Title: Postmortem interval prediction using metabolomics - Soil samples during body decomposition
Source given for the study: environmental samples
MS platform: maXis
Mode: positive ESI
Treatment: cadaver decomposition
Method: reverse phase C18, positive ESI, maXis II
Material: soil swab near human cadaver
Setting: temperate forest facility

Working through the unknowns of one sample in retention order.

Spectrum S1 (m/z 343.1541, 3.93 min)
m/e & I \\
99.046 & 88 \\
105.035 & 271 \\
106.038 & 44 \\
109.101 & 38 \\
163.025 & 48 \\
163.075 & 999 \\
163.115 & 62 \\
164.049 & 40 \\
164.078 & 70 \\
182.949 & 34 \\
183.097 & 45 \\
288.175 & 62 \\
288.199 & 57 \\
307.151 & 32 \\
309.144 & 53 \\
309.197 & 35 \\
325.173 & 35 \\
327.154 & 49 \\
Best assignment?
Tentatively Di(propylene glycol) dibenzoate, CC(COCC(C)OC(=O)c1ccccc1)OC(=O)c1ccccc1 (C20H22O5, [M+H]+).
Peaks:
- 105.035: C7H5O+
- 163.075: C10H11O2+
Candidates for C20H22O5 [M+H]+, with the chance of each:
- Di(propylene glycol) dibenzoate, CC(COCC(C)OC(=O)c1ccccc1)OC(=O)c1ccccc1, p=0.54
- 3-(3-benzoyloxypropoxy)propyl benzoate, O=C(OCCCOCCCOC(=O)c1ccccc1)c1ccccc1, p=0.07
- 2-(2-benzoyloxypropoxy)propyl benzoate, CC(COC(=O)c1ccccc1)OCC(C)OC(=O)c1ccccc1, p=0.07
- something else, p=0.32

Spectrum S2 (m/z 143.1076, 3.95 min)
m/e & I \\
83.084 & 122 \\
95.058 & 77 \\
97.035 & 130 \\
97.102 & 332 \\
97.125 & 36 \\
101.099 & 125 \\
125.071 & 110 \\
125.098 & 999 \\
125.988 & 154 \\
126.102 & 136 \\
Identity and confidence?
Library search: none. Formula: undetermined. Precursor loses H2O to 125.098, CH2O2 to 97.102. Small ions: 97.102 C7H13+.

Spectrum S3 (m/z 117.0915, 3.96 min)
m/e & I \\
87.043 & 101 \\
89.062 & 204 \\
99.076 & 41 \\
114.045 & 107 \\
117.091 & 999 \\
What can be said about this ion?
Ion formula probably C6H13O2+.

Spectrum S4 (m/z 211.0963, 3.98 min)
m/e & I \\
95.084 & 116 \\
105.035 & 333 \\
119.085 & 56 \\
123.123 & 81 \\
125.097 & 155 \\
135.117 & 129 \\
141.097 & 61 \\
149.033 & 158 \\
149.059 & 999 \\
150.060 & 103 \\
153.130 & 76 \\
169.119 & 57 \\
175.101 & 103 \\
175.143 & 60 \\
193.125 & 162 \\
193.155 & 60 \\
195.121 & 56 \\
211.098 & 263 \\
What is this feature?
Tentatively 2-(2-Hydroxyethoxy)ethyl benzoate, O=C(OCCOCCO)c1ccccc1 (C11H14O4, [M+H]+).
Peaks:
- 95.084: C7H11+
- 105.035: C7H5O+
- 119.085: C9H11+ (loss of C2H4O4)
- 125.097: C8H13O+ (loss of C3H2O3)
- 149.059: C9H9O2+ (loss of C2H6O2)
- 211.098: C11H15O4+ precursor
Candidates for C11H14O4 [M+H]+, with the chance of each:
- 2-(2-Hydroxyethoxy)ethyl benzoate, O=C(OCCOCCO)c1ccccc1, p=0.51
- something else, p=0.49

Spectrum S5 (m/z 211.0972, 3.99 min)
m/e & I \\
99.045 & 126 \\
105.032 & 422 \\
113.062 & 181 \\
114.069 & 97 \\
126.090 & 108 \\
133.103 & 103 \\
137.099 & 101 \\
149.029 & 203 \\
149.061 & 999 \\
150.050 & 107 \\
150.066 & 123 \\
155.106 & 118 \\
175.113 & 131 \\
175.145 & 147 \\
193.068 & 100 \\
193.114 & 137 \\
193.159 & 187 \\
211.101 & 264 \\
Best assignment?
Ion C11H15O4+, likely [M+H]+ of C11H14O4; structure open. A better scan would help confirm this.
Peaks:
- 99.045: C5H7O2+
- 105.032: C7H5O+
- 149.061: C9H9O2+ (loss of C2H6O2)
- 155.106: C9H15O2+ (loss of C2O2)
Candidates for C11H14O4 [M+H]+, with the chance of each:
- 2-(2-Hydroxyethoxy)ethyl benzoate, O=C(OCCOCCO)c1ccccc1, p=0.36
- something else, p=0.64

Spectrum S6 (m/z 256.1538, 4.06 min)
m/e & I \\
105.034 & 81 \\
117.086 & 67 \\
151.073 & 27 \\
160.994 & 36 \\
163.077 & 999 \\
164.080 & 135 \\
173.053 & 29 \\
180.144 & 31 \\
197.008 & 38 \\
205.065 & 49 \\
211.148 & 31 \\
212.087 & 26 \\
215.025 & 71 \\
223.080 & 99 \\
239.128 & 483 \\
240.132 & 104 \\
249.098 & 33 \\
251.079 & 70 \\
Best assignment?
Ion C13H22NO4+, likely [M+NH4]+ of C13H18O4; structure open. Likely class: Benzene and substituted derivatives. A better scan would help confirm this.
Peaks:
- 105.034: C7H5O+
- 163.077: C10H11O2+ (loss of C3H11NO2)
- 239.128: C13H19O4+ (loss of NH3)

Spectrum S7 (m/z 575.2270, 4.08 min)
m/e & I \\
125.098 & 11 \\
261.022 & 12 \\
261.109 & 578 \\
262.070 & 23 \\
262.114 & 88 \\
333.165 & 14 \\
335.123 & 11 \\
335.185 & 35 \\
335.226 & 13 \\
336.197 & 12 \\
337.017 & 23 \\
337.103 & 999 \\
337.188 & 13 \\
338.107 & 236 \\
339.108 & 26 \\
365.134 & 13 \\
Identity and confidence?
Ion formula probably C31H36NaO9+.

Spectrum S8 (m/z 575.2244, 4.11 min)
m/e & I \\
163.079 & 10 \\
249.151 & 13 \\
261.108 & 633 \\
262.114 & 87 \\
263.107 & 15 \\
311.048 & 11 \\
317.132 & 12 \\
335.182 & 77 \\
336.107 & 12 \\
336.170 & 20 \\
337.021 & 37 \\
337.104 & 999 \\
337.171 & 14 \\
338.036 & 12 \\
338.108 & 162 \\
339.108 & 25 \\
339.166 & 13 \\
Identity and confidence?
Ion formula probably C31H36NaO9+.
Peaks:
- 261.108: C13H18NaO4+

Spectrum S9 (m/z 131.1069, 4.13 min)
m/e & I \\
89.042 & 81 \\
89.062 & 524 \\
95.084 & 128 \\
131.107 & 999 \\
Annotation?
Composition C7H15O2+; not identified further. A better scan would help confirm this.

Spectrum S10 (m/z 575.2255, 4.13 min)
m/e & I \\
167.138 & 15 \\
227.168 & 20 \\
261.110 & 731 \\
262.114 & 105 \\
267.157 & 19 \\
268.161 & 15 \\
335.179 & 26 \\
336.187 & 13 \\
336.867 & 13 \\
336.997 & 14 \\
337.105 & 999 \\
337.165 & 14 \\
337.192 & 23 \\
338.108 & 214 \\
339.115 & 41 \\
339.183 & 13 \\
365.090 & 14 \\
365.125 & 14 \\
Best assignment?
Ion formula probably C31H36NaO9+.

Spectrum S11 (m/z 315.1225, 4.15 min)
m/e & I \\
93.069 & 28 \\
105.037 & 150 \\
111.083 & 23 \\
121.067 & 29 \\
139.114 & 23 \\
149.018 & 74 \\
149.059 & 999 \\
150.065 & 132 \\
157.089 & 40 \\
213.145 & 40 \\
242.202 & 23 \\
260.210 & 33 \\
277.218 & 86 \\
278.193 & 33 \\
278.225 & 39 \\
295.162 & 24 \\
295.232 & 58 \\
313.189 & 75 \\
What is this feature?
[M+H]+ of C18H18O5, probably Diethylene glycol dibenzoate, O=C(OCCOCCOC(=O)c1ccccc1)c1ccccc1.
Peaks:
- 149.059: C9H9O2+
Candidates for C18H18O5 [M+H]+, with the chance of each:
- Diethylene glycol dibenzoate, O=C(OCCOCCOC(=O)c1ccccc1)c1ccccc1, p=0.82
- something else, p=0.18

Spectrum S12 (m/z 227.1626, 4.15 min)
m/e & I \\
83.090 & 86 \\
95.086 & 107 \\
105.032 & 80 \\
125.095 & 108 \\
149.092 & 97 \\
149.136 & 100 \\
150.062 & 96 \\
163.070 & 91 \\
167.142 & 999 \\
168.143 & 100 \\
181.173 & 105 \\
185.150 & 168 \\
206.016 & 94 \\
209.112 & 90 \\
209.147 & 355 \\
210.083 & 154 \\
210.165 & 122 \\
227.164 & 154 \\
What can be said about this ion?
Ion formula probably C13H23O3+.
Peaks:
- 95.086: C7H11+
- 105.032: C7H5O+
- 125.095: C8H13O+
- 167.142: C11H19O+ (loss of C2H4O2)
- 227.164: C13H23O3+ precursor

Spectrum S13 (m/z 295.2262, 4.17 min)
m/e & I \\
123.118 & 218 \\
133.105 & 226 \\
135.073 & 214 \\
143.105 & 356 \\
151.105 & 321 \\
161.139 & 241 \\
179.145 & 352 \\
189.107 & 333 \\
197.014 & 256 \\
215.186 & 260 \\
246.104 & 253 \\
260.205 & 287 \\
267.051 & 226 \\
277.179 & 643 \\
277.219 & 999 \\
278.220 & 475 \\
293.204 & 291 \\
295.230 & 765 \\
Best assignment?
Ion formula probably C18H31O3+. Some main peaks are unassigned, so the spectrum may be mixed.

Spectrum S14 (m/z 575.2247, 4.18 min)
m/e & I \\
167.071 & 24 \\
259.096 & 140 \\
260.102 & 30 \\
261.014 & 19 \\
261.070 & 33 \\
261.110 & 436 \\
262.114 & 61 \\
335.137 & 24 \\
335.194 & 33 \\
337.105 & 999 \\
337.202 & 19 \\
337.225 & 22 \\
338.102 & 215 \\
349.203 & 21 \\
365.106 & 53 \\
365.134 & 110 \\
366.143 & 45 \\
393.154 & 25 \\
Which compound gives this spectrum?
Ion C31H36NaO9+, likely [M+Na]+ of C31H36O9; structure open. A better scan would help confirm this.
Peaks:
- 365.106: C21H17O6+
- 365.134: C20H22NaO5+

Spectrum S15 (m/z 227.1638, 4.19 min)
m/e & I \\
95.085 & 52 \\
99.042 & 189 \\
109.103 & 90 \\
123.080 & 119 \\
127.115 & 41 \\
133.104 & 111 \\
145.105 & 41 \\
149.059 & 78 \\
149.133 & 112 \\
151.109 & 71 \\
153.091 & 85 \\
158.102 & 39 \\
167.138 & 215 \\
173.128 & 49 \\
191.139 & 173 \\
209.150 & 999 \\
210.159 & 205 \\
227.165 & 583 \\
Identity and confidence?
Ion C13H23O3+, likely [M+H]+ of C13H22O3; structure open.

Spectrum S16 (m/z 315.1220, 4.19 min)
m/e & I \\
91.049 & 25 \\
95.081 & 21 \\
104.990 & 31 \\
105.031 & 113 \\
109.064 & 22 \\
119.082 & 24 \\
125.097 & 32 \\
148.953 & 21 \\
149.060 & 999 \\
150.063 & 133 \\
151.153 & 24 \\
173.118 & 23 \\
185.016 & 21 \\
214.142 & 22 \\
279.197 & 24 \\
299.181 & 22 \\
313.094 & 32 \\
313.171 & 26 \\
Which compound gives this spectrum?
[M+H]+ of C18H18O5, probably Diethylene glycol dibenzoate, O=C(OCCOCCOC(=O)c1ccccc1)c1ccccc1. A better scan would help confirm this.
Peaks:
- 149.060: C9H9O2+
Candidates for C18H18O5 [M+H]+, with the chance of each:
- Diethylene glycol dibenzoate, O=C(OCCOCCOC(=O)c1ccccc1)c1ccccc1, p=0.86
- something else, p=0.14

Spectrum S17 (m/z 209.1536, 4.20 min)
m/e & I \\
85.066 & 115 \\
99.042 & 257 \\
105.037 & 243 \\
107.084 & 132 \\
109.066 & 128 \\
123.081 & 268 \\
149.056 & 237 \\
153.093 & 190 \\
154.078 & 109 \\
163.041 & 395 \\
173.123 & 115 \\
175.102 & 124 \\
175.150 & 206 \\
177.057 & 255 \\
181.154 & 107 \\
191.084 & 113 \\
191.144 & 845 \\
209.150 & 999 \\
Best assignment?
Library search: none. Formula: undetermined. Precursor loses H2O to 191.144, C4H8 to 153.093.

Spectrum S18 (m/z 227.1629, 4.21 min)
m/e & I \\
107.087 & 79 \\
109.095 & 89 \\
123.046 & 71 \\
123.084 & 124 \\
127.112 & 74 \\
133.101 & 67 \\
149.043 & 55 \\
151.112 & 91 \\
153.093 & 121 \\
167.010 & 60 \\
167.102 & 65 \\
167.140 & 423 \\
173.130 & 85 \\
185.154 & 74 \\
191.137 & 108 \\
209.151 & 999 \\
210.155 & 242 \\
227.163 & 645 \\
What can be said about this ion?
Ion formula probably C13H23O3+.

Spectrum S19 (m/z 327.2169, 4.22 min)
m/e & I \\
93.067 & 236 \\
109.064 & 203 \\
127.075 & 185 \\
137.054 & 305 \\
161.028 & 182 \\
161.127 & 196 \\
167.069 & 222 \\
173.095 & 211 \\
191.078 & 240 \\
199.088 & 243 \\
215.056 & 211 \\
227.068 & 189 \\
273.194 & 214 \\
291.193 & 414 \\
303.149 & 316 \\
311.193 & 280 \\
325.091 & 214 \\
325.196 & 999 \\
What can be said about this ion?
Ion formula probably C18H31O5+. A better scan would help confirm this. Some main peaks are unassigned, so the spectrum may be mixed.

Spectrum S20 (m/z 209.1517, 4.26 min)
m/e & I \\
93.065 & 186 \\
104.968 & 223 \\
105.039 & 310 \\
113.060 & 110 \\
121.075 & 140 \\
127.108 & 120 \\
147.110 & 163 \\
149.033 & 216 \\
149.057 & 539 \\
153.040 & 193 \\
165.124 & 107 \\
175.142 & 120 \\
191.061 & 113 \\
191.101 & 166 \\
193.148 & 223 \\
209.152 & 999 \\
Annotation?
Ion formula probably C13H21O2+. A better scan would help confirm this.

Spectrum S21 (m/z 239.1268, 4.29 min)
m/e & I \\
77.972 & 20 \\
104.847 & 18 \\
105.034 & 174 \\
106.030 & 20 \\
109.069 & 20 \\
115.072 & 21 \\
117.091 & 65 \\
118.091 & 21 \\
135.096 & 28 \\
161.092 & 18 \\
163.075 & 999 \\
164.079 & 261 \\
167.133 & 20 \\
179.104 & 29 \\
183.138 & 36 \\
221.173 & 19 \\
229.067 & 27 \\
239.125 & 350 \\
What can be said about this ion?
Ion C13H19O4+, likely [M+H]+ of C13H18O4; structure open. Likely class: Benzene and substituted derivatives. A better scan would help confirm this.
Peaks:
- 105.034: C7H5O+
- 117.091: C6H13O2+
- 163.075: C10H11O2+ (loss of C3H8O2)
- 239.125: C13H19O4+ precursor
Candidates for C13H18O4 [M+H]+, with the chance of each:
- 1-(2-hydroxypropoxy)propan-2-yl benzoate, CC(O)COCC(C)OC(=O)c1ccccc1, p=0.17
- 1-(1-hydroxypropan-2-yloxy)propan-2-yl benzoate, CC(CO)OCC(C)OC(=O)c1ccccc1, p=0.08
- 2-(2-hydroxypropoxy)propyl benzoate, CC(O)COC(C)COC(=O)c1ccccc1, p=0.08
- 3-(3-hydroxypropoxy)propyl benzoate, O=C(OCCCOCCCO)c1ccccc1, p=0.05
- 2-(1-hydroxypropan-2-yloxy)propyl benzoate, CC(CO)OC(C)COC(=O)c1ccccc1, p=0.04
- something else, p=0.58

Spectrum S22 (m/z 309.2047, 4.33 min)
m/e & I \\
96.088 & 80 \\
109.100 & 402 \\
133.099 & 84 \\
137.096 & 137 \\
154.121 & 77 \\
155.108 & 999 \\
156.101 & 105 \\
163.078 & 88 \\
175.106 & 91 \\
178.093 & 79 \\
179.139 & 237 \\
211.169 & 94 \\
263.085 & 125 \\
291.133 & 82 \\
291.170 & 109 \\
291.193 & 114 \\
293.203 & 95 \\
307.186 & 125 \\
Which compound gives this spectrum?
Ion formula probably C18H29O4+.
Peaks:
- 109.100: C8H13+
- 133.099: C10H13+
- 137.096: C9H13O+
- 155.108: C9H15O2+
- 211.169: C13H23O2+ (loss of C5H6O2)
- 291.193: C18H27O3+ (loss of H2O)

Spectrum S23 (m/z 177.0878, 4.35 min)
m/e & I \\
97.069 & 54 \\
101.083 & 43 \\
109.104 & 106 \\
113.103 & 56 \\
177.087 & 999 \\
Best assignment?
Composition C9H14NaO2+; not identified further. This ion alone may not settle the call.

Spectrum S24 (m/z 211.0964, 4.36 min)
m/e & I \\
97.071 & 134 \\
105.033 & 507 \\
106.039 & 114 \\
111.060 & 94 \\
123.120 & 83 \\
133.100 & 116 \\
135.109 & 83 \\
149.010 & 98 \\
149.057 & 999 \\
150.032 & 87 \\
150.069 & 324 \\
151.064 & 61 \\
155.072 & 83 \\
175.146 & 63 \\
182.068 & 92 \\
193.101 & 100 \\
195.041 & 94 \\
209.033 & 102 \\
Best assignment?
Ion formula probably C11H15O4+.

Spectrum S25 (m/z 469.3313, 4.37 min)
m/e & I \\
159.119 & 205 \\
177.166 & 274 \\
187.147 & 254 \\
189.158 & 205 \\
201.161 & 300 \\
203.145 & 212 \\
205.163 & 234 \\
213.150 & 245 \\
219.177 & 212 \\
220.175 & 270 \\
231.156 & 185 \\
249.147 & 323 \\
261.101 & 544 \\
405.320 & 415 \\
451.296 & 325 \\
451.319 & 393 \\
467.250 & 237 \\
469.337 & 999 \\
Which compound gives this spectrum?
Ion formula probably C30H45O4+. A better scan would help confirm this.
